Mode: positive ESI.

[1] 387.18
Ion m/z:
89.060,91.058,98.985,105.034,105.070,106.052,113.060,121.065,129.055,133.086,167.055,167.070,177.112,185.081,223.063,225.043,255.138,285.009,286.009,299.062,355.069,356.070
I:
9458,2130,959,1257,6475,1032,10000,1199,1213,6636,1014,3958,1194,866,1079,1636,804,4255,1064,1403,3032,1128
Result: Small ions: 113.060 C6H9O2+, 105.070 C8H9+, 89.060 C4H9O2+. Elutes at 12.9 min.

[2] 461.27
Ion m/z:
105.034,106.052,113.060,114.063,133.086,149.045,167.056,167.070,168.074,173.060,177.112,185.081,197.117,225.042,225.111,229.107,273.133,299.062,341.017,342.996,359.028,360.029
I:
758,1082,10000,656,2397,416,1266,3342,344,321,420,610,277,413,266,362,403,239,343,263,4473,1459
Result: Reads as siloxane background ion. Elutes at 13.0 min.

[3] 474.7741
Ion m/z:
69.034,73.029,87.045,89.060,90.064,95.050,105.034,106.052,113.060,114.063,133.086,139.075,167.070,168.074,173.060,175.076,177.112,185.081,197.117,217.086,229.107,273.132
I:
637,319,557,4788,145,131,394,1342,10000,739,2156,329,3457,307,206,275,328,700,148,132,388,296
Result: Small ions: 113.060 C6H9O2+, 89.060 C4H9O2+, 87.045 C4H7O2+, 69.034 C4H5O+. Elutes at 13.0 min.

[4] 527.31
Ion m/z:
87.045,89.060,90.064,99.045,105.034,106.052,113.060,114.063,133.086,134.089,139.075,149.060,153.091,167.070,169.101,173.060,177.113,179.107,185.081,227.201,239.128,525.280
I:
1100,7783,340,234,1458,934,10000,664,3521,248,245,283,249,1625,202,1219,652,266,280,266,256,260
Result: Small ions: 113.060 C6H9O2+, 89.060 C4H9O2+, 87.045 C4H7O2+. Elutes at 13.2 min.

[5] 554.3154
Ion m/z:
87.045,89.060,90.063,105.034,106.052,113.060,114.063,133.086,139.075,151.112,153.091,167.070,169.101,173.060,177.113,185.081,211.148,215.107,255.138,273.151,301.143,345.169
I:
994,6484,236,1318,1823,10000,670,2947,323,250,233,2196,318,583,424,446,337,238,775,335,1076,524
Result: Small ions: 113.060 C6H9O2+, 89.060 C4H9O2+, 87.045 C4H7O2+. Elutes at 13.0 min.

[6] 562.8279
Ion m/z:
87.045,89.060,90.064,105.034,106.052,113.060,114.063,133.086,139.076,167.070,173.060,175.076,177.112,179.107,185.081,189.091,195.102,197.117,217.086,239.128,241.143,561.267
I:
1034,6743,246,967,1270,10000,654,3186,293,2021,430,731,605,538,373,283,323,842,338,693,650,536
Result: Small ions: 113.060 C6H9O2+, 89.060 C4H9O2+, 87.045 C4H7O2+. Elutes at 13.0 min.

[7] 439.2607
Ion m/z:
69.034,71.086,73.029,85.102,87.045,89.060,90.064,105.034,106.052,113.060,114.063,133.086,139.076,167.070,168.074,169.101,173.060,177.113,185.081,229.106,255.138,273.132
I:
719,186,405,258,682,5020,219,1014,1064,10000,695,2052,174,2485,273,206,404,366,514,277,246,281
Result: Small ions: 113.060 C6H9O2+, 89.060 C4H9O2+, 87.045 C4H7O2+, 69.034 C4H5O+. Elutes at 13.0 min.

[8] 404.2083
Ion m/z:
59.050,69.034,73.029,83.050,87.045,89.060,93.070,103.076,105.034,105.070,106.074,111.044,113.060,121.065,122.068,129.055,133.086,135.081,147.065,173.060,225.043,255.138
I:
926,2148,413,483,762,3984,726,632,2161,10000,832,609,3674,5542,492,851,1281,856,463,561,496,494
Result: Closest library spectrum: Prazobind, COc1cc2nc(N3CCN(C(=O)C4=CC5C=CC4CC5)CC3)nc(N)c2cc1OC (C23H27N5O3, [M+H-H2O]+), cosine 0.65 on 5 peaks; too weak to name it. Small ions: 121.065 C8H9O+, 113.060 C6H9O2+, 111.044 C6H7O2+, 105.070 C8H9+, 103.076 C5H11O2+, 93.070 C7H9+, 89.060 C4H9O2+, 87.045 C4H7O2+, 69.034 C4H5O+, 59.050 C3H7O+. Elutes at 13.0 min.

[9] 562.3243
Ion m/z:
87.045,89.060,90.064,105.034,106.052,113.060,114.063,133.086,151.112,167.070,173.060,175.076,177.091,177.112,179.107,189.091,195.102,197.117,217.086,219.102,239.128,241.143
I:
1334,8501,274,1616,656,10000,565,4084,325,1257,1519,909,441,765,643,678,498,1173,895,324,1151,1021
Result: Small ions: 113.060 C6H9O2+, 89.060 C4H9O2+, 87.045 C4H7O2+. Elutes at 13.2 min.

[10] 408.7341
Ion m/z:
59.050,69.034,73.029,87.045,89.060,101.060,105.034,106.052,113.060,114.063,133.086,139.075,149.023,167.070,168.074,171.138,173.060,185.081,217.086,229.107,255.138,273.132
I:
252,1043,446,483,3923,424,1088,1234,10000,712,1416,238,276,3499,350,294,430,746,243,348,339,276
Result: Small ions: 113.060 C6H9O2+, 89.060 C4H9O2+, 69.034 C4H5O+. Elutes at 12.9 min.

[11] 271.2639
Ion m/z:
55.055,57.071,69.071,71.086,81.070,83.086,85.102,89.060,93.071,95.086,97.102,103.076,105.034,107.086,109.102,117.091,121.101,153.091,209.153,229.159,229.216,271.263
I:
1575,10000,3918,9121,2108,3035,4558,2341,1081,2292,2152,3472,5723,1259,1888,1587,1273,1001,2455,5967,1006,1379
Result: Small ions: 117.091 C6H13O2+, 103.076 C5H11O2+, 97.102 C7H13+, 89.060 C4H9O2+, 85.102 C6H13+, 83.086 C6H11+, 71.086 C5H11+, 69.071 C5H9+, 57.071 C4H9+, 55.055 C4H7+. Elutes at 12.9 min.

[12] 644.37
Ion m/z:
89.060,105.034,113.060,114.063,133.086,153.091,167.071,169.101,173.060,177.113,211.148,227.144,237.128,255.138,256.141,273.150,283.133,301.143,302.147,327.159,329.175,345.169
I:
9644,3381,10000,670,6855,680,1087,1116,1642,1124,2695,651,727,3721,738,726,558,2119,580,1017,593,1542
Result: Small ions: 113.060 C6H9O2+, 89.060 C4H9O2+. Elutes at 13.0 min.

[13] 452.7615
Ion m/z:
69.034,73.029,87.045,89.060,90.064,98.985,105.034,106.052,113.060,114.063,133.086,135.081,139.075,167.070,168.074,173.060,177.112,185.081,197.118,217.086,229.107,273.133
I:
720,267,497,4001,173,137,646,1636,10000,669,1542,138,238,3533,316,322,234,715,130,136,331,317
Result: Small ions: 113.060 C6H9O2+, 89.060 C4H9O2+, 69.034 C4H5O+. Elutes at 13.0 min.

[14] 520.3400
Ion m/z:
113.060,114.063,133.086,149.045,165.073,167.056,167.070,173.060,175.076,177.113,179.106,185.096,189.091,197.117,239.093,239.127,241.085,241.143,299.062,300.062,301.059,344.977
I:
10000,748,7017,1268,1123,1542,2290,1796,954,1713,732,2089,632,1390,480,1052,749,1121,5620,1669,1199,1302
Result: Small ions: 149.045 C5H9O5+, 113.060 C6H9O2+. Elutes at 13.2 min.

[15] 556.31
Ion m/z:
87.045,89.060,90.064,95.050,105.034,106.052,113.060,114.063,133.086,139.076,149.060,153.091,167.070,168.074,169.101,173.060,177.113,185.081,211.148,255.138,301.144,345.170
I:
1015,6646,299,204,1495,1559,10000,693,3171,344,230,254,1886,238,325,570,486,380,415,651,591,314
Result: Small ions: 113.060 C6H9O2+, 89.060 C4H9O2+, 87.045 C4H7O2+. Elutes at 12.9 min.

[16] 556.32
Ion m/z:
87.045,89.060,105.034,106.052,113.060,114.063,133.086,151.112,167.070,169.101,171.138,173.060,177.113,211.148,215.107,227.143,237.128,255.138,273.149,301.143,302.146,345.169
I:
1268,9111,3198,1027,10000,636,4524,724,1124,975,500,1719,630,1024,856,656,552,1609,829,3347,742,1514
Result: Small ions: 113.060 C6H9O2+, 89.060 C4H9O2+, 87.045 C4H7O2+. Elutes at 13.1 min.

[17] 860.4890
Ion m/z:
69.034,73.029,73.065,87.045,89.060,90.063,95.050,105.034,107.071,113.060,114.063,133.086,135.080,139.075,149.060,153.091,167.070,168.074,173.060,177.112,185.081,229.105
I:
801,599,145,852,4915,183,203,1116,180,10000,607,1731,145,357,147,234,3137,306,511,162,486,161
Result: Small ions: 113.060 C6H9O2+, 89.060 C4H9O2+, 87.045 C4H7O2+, 73.029 C3H5O2+, 69.034 C4H5O+. Elutes at 12.9 min.

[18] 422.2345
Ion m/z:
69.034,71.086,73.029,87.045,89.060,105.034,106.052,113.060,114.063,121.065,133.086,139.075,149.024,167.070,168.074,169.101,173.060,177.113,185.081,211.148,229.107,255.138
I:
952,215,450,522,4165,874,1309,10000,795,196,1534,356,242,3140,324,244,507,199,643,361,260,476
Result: Small ions: 113.060 C6H9O2+, 89.060 C4H9O2+, 87.045 C4H7O2+, 69.034 C4H5O+. Elutes at 12.9 min.

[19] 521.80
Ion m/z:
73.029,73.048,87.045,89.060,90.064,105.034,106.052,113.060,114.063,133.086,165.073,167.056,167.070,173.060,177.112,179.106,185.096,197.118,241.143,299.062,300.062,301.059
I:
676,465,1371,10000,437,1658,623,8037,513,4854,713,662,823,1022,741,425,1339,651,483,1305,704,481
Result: Small ions: 113.060 C6H9O2+, 89.060 C4H9O2+, 87.045 C4H7O2+, 73.029 C3H5O2+. Elutes at 13.2 min.

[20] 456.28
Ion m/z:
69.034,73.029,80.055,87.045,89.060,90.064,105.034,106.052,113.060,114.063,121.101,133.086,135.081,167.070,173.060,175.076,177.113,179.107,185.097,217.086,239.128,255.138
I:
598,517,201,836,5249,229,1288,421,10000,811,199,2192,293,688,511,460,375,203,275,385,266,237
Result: Small ions: 113.060 C6H9O2+, 89.060 C4H9O2+, 87.045 C4H7O2+, 73.029 C3H5O2+, 69.034 C4H5O+. Elutes at 13.1 min.

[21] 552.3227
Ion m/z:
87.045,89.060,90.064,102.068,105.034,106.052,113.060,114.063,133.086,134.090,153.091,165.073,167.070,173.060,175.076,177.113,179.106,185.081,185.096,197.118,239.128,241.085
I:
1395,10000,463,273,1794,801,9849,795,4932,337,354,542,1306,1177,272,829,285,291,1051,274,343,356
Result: Small ions: 113.060 C6H9O2+, 89.060 C4H9O2+, 87.045 C4H7O2+. Elutes at 13.2 min.

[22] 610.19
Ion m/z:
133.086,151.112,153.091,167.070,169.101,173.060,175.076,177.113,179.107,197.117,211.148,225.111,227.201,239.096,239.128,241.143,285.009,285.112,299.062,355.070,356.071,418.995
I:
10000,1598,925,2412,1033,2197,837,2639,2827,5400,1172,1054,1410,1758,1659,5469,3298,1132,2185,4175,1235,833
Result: Unassigned. Elutes at 13.0 min.

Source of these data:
Organism: Theonella swinhoei
Acquired on: Q Exactive
Preparation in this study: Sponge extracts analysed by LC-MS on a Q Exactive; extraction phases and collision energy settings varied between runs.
Study: Theonella swinhoei (white chemotype)
